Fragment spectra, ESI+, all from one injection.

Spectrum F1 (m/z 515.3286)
57.0703 ... 163 [C4H9+]; 64.9865 ... 29; 133.0971 ... 34; 197.0358 ... 95 [C9H10O3P+]; 218.9097 ... 36; 291.0788 ... 372 [C15H16O4P+]; 314.8363 ... 37; 347.1407 ... 486 [C19H24O4P+]; 403.1503 ... 56; 403.2032 ... 999 [C23H32O4P+]; 459.2643 ... 340
ID: Likely formula C31H47O4P ([M+H]+, ion C31H48O4P+). RT = 8.9 min

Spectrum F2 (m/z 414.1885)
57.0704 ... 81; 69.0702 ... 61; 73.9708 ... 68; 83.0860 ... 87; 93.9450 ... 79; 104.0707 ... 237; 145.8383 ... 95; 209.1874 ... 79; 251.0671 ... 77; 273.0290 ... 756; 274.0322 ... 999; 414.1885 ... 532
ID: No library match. No confident formula. By mass alone: 104.0707 C4H10NO2+, 83.0860 C6H11+, 69.0702 C5H9+. RT = 8.0 min

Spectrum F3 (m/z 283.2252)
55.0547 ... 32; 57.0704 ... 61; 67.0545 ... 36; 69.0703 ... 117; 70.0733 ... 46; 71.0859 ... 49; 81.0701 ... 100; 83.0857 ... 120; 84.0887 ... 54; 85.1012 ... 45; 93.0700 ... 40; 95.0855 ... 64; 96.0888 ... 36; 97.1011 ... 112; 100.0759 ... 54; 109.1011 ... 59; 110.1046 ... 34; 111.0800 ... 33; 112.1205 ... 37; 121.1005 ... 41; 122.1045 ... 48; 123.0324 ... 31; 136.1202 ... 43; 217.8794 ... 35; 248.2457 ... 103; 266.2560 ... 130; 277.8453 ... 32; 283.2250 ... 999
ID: The ion is C20H28N+. What was isolated is the M+1 isotope of that ion. RT = 8.2 min

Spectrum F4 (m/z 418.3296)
65.8940 ... 57; 206.1480 ... 62; 302.2455 ... 999 [C18H33NNaO+]; 418.3338 ... 155 [precursor]
ID: Best ion formula, uncertain: C24H45NNaO3+. This ion alone may not settle the call. RT = 8.4 min

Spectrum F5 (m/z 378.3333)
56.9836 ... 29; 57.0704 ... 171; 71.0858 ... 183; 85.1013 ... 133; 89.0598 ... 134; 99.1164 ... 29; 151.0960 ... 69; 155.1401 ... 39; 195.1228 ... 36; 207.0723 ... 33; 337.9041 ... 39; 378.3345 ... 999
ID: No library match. No confident formula. By mass alone: 99.1164 C7H15+, 89.0598 C4H9O2+, 85.1013 C6H13+, 71.0858 C5H11+, 57.0704 C4H9+. RT = 7.7 min

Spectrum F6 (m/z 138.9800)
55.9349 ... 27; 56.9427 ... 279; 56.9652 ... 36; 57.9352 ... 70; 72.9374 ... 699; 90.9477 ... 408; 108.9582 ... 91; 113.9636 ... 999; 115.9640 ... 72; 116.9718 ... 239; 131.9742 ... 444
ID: Likely inorganic or metal-containing ion. RT = 12.0 min

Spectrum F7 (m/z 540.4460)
57.0704 ... 249 [C4H9+]; 64.9777 ... 88; 69.0702 ... 47 [C5H9+]; 71.0858 ... 341 [C5H11+]; 73.0651 ... 49 [C4H9O+]; 83.0856 ... 51 [C6H11+]; 85.1012 ... 188 [C6H13+]; 87.0442 ... 33; 89.0597 ... 999; 97.1012 ... 40; 99.0439 ... 34; 107.0703 ... 35; 111.1163 ... 36; 133.0859 ... 508; 177.1118 ... 148; 184.9572 ... 20; 200.9529 ... 108; 219.9300 ... 21; 266.8847 ... 25; 285.2788 ... 35; 327.2018 ... 71 [C14H31O8+]; 523.4200 ... 58 [C28H59O8+ (loss of NH3)]
ID: [M+NH4]+ of C28H58O8; a weak lead is CCCCCCCCCCCCCCOCCOCCOCCOCCOCCOCCOCCO or something close to it. RT = 7.9 min.
Possible structures for C28H58O8 [M+NH4]+ (probability): CCCCCCCCCCCCCCOCCOCCOCCOCCOCCOCCOCCO (0.62) | something else (0.38)

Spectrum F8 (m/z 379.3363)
57.0704 ... 94 [C4H9+]; 69.0703 ... 303 [C5H9+]; 71.0860 ... 75 [C5H11+]; 81.0702 ... 199 [C6H9+]; 83.0857 ... 169 [C6H11+]; 95.0854 ... 129 [C7H11+]; 105.0706 ... 82 [C8H9+]; 107.0859 ... 102 [C8H11+]; 109.1012 ... 78 [C8H13+]; 135.1162 ... 83 [C10H15+]; 145.1013 ... 106 [C11H13+]; 147.1169 ... 110 [C11H15+]; 149.1323 ... 82 [C11H17+]; 157.1006 ... 146 [C12H13+]; 159.1172 ... 160 [C12H15+]; 225.1636 ... 69 [C17H21+]; 265.2300 ... 65; 295.2423 ... 110 [C22H31+ (loss of C6H12)]; 306.8750 ... 71; 379.3364 ... 999 [precursor]
ID: Best ion formula, uncertain: C28H43+. Likely class: Steroids and steroid derivatives. RT = 8.7 min

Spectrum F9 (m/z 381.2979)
57.0703 ... 281 [C4H9+]; 69.0701 ... 490 [C5H9+]; 79.0549 ... 80 [C6H7+]; 81.0702 ... 255 [C6H9+]; 83.0856 ... 180 [C6H11+]; 85.1015 ... 95 [C6H13+]; 95.0854 ... 358 [C7H11+]; 97.1013 ... 112 [C7H13+]; 105.0703 ... 92 [C8H9+]; 107.0857 ... 161 [C8H11+]; 109.1011 ... 459 [C8H13+]; 111.1172 ... 99 [C8H15+]; 119.0850 ... 87 [C9H11+]; 121.1013 ... 114 [C9H13+]; 123.1165 ... 80 [C9H15+]; 133.1012 ... 116 [C10H13+]; 135.1166 ... 324 [C10H15+]; 137.1328 ... 148 [C10H17+]; 145.1011 ... 209 [C11H13+]; 147.1171 ... 396 [C11H15+]; 149.1324 ... 284 [C11H17+]; 157.1008 ... 104; 159.1166 ... 236 [C12H15+]; 161.1329 ... 369 [C12H17+]; 173.1326 ... 250 [C13H17+]; 187.1490 ... 111 [C14H19+]; 201.1639 ... 130 [C15H21+]; 203.1799 ... 117 [C15H23+]; 215.1795 ... 116; 241.1958 ... 117; 255.2110 ... 205; 271.2431 ... 126; 283.2417 ... 103; 289.1149 ... 91; 297.2568 ... 275; 381.2981 ... 999 [precursor]
ID: Best ion formula, uncertain: C21H42NaO4+. This spectrum alone may not be enough to confirm it. RT = 8.5 min

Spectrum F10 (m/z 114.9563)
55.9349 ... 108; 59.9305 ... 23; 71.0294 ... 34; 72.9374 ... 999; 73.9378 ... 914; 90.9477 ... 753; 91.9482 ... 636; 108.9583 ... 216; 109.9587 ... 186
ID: Likely inorganic or metal-containing ion. RT = 12.0 min

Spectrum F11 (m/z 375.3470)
57.0703 ... 327 [C4H9+]; 71.0859 ... 224 [C5H11+]; 85.1012 ... 99 [C6H13+]; 89.0598 ... 999; 107.0699 ... 45 [C4H11O3+]; 133.0861 ... 191; 143.0472 ... 48; 151.0963 ... 231 [C6H15O4+]; 175.8142 ... 39; 257.1674 ... 38
ID: [M+H]+ of C22H46O4; a weak lead is 1-[2-[2-(2-butoxyethoxy)ethoxy]ethoxy]dodecane, CCCCCCCCCCCCOCCOCCOCCOCCCC or something close to it. RT = 8.7 min.
Possible structures for C22H46O4 [M+H]+ (probability): 1-[2-[2-(2-butoxyethoxy)ethoxy]ethoxy]dodecane, CCCCCCCCCCCCOCCOCCOCCOCCCC (0.61) | 2-[2-(2-hexadecoxyethoxy)ethoxy]ethanol, CCCCCCCCCCCCCCCCOCCOCCOCCO (0.09) | something else (0.30)

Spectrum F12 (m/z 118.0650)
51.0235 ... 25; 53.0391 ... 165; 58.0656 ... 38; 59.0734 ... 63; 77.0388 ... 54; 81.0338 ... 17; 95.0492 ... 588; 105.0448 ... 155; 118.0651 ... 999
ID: Best ion formula, uncertain: C8H8N+. RT = 7.9 min

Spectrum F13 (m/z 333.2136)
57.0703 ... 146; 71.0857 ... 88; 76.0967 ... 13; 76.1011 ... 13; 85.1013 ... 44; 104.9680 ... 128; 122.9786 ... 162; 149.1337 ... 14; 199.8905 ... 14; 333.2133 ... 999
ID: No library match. No confident formula. By mass alone: 85.1013 C6H13+, 71.0857 C5H11+, 57.0703 C4H9+. RT = 8.4 min

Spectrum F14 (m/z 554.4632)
57.0704 ... 242 [C4H9+]; 69.0702 ... 62 [C5H9+]; 71.0860 ... 290 [C5H11+]; 85.1014 ... 191 [C6H13+]; 89.0598 ... 999; 102.8788 ... 51; 117.0910 ... 68 [C6H13O2+]; 133.0861 ... 469; 177.1112 ... 134; 461.4105 ... 60
ID: [M+NH4]+ of C29H60O8; a weak lead is CCCCCCCCCCCCCCCOCCOCCOCCOCCOCCOCCOCCO or something close to it. RT = 8.3 min.
Possible structures for C29H60O8 [M+NH4]+ (probability): CCCCCCCCCCCCCCCOCCOCCOCCOCCOCCOCCOCCO (0.63) | something else (0.37)

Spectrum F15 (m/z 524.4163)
56.9842 ... 47; 57.0703 ... 248 [C4H9+]; 71.0858 ... 227 [C5H11+]; 85.1013 ... 185 [C6H13+]; 87.0441 ... 999 [C4H7O2+]; 89.0598 ... 493; 131.0700 ... 143 [C6H11O3+]; 133.0858 ... 254; 177.1116 ... 82; 207.9577 ... 59; 209.8550 ... 68; 211.2497 ... 58; 239.1487 ... 209 [C10H23O6+]; 421.3534 ... 159 [C23H49O6+]
ID: Best ion formula, uncertain: C27H58NO8+. This scan alone may not settle the call. RT = 7.7 min

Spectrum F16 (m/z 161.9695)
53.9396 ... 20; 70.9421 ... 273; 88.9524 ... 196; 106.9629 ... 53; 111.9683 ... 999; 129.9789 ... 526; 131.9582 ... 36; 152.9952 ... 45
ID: Likely inorganic or metal-containing ion. RT = 12.0 min

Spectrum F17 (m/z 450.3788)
57.0704 ... 629 [C4H9+]; 71.0858 ... 765 [C5H11+]; 78.0815 ... 47; 85.1013 ... 566 [C6H13+]; 86.0599 ... 65 [C4H8NO+]; 87.0441 ... 999 [C4H7O2+]; 89.0597 ... 626; 104.0707 ... 159 [C4H10NO2+]; 113.1325 ... 68 [C8H17+]; 127.1476 ... 53 [C9H19+]; 131.0702 ... 426 [C6H11O3+]; 133.0858 ... 148; 151.0965 ... 875 [C6H15O4+]; 175.0965 ... 69 [C8H15O4+]; 197.0241 ... 52; 347.3142 ... 515; 375.6887 ... 54; 413.6616 ... 57
ID: Best ion formula, uncertain: C24H52NO6+. RT = 8.1 min.
Possible structures for C24H48O6 [M+NH4]+ (probability): 2-[2-[2-(2-hydroxyethoxy)ethoxy]ethoxy]ethyl hexadecanoate, CCCCCCCCCCCCCCCC(=O)OCCOCCOCCOCCO (0.13) | something else (0.87)

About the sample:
Source given for the study: environmental samples
Acquired on: Q Exactive
Run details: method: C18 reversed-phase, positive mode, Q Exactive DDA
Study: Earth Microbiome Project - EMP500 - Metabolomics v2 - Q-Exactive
